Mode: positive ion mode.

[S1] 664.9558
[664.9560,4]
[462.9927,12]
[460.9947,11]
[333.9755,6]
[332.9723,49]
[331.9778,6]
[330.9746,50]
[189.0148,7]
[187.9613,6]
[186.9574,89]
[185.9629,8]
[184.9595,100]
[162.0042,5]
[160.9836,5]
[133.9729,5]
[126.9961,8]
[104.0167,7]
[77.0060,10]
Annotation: Reads as inorganic or metal-containing ion. It comes off at 446 s.

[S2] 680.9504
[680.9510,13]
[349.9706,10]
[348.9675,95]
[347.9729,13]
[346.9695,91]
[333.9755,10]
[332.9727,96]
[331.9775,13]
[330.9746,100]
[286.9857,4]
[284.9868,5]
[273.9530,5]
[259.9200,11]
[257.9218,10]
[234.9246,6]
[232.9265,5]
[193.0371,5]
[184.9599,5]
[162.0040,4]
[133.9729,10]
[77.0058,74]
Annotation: Reads as inorganic or metal-containing ion. It comes off at 453 s.

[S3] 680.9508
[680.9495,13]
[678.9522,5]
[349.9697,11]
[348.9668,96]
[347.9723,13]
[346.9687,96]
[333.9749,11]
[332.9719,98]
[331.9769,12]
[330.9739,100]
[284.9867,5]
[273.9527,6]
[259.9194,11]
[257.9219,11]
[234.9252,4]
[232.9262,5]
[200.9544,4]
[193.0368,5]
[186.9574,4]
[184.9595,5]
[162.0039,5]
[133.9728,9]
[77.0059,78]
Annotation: Reads as inorganic or metal-containing ion. It comes off at 451 s.

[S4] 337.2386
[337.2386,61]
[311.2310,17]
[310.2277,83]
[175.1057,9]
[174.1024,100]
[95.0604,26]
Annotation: Mass differences fit HCN to 310.2277. Fragments with one fitting formula: 95.0604 C5H7N2+. Tentative formulas, best first: C21H29N4+ (80% of fragment height). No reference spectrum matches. It comes off at 458 s.

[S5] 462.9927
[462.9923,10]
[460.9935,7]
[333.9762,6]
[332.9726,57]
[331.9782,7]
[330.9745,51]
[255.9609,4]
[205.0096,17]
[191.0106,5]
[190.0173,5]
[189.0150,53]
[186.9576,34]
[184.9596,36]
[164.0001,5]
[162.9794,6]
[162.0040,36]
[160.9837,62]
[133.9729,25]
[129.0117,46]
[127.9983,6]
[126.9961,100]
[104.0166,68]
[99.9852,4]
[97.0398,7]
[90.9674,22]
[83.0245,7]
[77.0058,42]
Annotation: Fragments with one fitting formula: 97.0398 C4H5N2O+, 83.0245 C3H3N2O+. No confident formula. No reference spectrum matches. It comes off at 438 s.

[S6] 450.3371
[450.3365,100] C30H44NO2+ (precursor)
[433.3311,6]
[432.3273,19] C30H42NO+ (loss of H2O)
[148.1122,10] C10H14N+
[135.1039,8]
[121.0887,4]
Annotation: Tentative composition C30H44NO2+. It comes off at 426 s.

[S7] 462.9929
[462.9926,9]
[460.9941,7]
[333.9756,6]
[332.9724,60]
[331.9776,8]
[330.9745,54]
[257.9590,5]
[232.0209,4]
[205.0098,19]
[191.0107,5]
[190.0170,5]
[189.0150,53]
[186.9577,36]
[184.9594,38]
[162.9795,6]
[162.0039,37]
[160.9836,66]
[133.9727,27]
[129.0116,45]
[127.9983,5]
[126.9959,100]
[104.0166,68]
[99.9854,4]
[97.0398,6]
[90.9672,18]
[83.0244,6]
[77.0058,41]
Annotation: Fragments with one fitting formula: 97.0398 C4H5N2O+, 83.0244 C3H3N2O+. No confident formula. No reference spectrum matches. It comes off at 439 s.

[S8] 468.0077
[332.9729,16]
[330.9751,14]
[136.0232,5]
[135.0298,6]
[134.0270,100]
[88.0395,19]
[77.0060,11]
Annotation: Fragments with one fitting formula: 88.0395 C3H6NO2+. Tentative formulas, best first: C18H14NO10S2+ (95% of fragment height). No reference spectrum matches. It comes off at 426 s.

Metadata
Source: Aplysinella (sponge)
Material: frozen sponge tissue
Setting: Guam
Extract: dichloromethane-methanol (1:1)
Method: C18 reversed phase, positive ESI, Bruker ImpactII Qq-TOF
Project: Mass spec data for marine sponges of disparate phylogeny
Tags: Marine sponge, Natural products
Repository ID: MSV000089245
